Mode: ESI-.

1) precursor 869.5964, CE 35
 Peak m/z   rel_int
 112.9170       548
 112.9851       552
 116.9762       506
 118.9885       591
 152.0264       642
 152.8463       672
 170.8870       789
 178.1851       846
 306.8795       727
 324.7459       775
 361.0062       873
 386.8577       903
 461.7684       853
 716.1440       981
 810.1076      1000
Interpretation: Ion formula probably C45H87N2NaO10P-. Another ion of the same compound would help confirm this. Some main peaks are unassigned, so the spectrum may be mixed. tR 7.5 min.

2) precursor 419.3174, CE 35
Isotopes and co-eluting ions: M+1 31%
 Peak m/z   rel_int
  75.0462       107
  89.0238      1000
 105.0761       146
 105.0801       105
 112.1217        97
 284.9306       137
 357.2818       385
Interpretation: Formula candidates: C26H43O4- 0.65. The first would be C26H44O4 as [M-H]-. If C26H43O4-: peaks explained: 357.2818 C24H37O2-, 89.0238 C3H5O3-, 75.0462 C3H7O2-. tR 6.4 min.

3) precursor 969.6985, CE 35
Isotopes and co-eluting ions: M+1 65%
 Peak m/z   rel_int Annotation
  96.0952       209
  98.0816       211
 113.0493       263
 137.8777       295
 149.0956       384
 165.1333       339
 192.8134       354
 205.2494       317
 252.8329       381
 279.2315       728
 281.2468      1000
 293.7238       353
 463.0410       429
 468.4679       462
 905.6828       785 C55H94NaO8- (loss of CH2O2 + H2O)
Interpretation: Ion formula probably C56H98NaO11-. Another ion of the same compound would help confirm this. tR 8.4 min.

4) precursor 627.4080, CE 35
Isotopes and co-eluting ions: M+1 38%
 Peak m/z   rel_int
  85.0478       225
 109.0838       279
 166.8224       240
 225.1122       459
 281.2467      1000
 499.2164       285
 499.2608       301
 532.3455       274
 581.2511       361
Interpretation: Composition C34H59O10-; not identified further. This scan alone may not settle the call. tR 2.9 min.

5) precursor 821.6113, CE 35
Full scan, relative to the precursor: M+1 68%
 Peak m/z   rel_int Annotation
 101.0358       112
 104.9097       103
 117.9736       108
 125.0963      1000 C8H13O-
 136.9315       134
 151.8298       143
 159.1017       167 C8H15O3-
 187.0963       421 C9H15O4-
 192.8290       137
 232.1699       187
 261.1335       321 C12H21O6-
 281.2458       566 C18H33O2-
 295.2256       922 C18H31O3-
 313.8039       162
 360.8700       202
 382.9597       186
 525.3741       319 C30H53O7-
 539.3554       513 C30H51O8-
 584.7245       203
 740.4280       216
Interpretation: Ion formula probably C48H85O10-. tR 5.0 min.

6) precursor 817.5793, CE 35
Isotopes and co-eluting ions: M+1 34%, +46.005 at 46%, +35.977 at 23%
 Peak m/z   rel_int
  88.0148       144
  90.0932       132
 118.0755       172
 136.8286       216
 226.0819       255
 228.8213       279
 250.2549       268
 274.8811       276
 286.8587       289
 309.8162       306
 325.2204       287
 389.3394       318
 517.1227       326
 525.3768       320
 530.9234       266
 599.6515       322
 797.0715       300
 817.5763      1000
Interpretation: Composition C48H81O10-; not identified further. This scan alone may not settle the call. Some main peaks are unassigned, so the spectrum may be mixed. tR 3.6 min.

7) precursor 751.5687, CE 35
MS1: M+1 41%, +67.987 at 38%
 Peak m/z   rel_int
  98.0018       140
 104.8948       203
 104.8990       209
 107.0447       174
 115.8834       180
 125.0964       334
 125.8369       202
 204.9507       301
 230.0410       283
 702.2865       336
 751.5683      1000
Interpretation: Composition C44H79O9-; not identified further. This scan alone may not settle the call. tR 4.2 min.

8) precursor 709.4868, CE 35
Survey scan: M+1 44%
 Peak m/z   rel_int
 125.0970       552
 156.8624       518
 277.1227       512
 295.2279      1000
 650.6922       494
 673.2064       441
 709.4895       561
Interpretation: Composition C38H68F3O8-; not identified further. Another ion of the same compound would help confirm this. tR 2.7 min.

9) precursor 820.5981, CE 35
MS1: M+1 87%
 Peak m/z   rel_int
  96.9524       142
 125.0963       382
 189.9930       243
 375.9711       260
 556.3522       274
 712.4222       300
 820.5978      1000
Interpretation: Ion formula probably C48H83O10-. The selected precursor is its M+1 isotope peak. tR 3.6 min.

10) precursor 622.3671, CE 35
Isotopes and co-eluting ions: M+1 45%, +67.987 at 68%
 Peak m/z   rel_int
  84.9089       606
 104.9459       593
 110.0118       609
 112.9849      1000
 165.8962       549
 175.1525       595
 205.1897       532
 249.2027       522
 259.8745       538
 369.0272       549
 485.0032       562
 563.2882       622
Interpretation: Ion formula probably C28H58NNaO10P-. Another ion of the same compound would help confirm this. Some main peaks are unassigned, so the spectrum may be mixed. tR 3.1 min.

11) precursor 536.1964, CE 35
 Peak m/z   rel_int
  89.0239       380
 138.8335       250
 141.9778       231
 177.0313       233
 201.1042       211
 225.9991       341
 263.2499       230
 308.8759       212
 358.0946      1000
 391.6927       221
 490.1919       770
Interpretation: Neutral losses: CH2O2 to 490.1919. The spectrum may be mixed. tR 5.0 min.

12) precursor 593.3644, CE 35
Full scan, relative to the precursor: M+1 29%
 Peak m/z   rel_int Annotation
 112.9849      1000 C2H2NaO4-
 161.8861       103
 233.8081       131
 281.2471       331
 287.8360       114
 298.3634       119
 311.2204       270
 319.3743       100
 333.8110        99
 485.4231       107
 579.9869       102
 583.0060        96
Interpretation: Ion formula probably C31H54NaO9-. Another ion of the same compound would help confirm this. tR 3.3 min.

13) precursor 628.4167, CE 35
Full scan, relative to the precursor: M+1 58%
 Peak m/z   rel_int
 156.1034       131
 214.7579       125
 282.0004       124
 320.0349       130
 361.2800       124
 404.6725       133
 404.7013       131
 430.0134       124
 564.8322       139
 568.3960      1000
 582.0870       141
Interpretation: Neutral losses: C2H4O2 to 568.3960. Formula candidates: C30H63NO10P- 0.28. tR 3.2 min.

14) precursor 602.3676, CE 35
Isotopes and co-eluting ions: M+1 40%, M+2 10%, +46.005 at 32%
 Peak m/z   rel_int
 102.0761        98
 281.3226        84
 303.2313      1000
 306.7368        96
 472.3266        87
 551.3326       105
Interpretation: Formula candidates: C27H57NO11P- 0.38; C34H52NO8- 0.12. tR 2.5 min.

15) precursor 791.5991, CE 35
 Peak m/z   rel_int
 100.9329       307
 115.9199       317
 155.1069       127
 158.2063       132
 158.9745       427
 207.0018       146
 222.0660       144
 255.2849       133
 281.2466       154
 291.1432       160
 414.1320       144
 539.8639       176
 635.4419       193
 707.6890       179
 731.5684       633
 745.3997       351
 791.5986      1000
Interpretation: Ion formula probably C47H83O9-. This scan alone may not settle the call. Some main peaks are unassigned, so the spectrum may be mixed. The spectrum may be mixed. tR 6.0 min.

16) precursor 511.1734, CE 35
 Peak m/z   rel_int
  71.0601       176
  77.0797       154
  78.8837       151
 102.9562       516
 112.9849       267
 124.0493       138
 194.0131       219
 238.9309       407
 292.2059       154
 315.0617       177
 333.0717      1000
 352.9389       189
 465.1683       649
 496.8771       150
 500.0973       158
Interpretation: Neutral losses: CH2O2 to 465.1683. The spectrum may be mixed. tR 4.6 min.

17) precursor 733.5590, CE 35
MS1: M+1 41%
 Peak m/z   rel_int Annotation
  97.9420       130
 105.0552       197 C4H9O3-
 118.0830       177
 119.8386       197
 120.8505       165
 125.0962       959 C8H13O-
 149.8320       227
 154.0082       247
 182.2070       251
 187.0969       328 C9H15O4-
 225.1841       369 C14H25O2-
 241.8537       239
 253.2148       446 C16H29O2-
 261.1316       241 C12H21O6-
 281.2462       571 C18H33O2-
 286.1448       319
 290.0009       287
 377.2210       285
 471.3306       321 C26H47O7-
 497.3464       854 C28H49O7-
 523.3564       303
 525.3779       447 C30H53O7-
 597.3822       441
 627.5195       493 C37H71O7- (loss of C7H6O)
 687.4323       703
 733.5602      1000 C44H77O8- (precursor)
Interpretation: Ion formula probably C44H77O8-. This scan alone may not settle the call. tR 6.8 min.

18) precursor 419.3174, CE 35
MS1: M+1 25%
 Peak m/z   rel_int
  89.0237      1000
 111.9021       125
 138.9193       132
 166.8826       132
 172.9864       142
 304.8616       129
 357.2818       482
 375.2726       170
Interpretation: Formula candidates: C26H43O4- 0.64. The first would be C26H44O4 as [M-H]-. If C26H43O4-: peaks explained: 357.2818 C24H37O2-, 89.0237 C3H5O3-. tR 5.9 min.

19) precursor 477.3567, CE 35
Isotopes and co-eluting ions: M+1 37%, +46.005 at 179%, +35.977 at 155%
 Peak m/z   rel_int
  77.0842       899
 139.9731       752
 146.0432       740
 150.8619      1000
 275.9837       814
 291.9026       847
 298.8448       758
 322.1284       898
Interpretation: Ion formula probably C29H49O5-. Another ion of the same compound would help confirm this. tR 3.3 min.

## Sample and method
Organism or sample type: Homo sapiens
MS platform: Obitrap ID-X Tribrid
This injection: clinical group: deceased body donor; method: HILIC, negative ESI, metabolomics; decomposition stage: Fresh; material: tibial bone; time: 2-10 days (fresh, pre-placement)
Dataset: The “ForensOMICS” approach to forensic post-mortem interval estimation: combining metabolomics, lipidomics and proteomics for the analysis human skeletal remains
